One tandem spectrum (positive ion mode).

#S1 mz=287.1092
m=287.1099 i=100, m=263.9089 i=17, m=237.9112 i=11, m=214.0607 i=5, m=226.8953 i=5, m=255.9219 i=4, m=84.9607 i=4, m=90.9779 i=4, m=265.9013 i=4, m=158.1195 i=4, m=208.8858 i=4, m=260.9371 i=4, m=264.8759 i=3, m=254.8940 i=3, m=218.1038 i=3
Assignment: Reads as inorganic or metal-containing ion. Retention 1.5 min.

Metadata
Source: Homo sapiens
MS platform: Q Exactive
Preparation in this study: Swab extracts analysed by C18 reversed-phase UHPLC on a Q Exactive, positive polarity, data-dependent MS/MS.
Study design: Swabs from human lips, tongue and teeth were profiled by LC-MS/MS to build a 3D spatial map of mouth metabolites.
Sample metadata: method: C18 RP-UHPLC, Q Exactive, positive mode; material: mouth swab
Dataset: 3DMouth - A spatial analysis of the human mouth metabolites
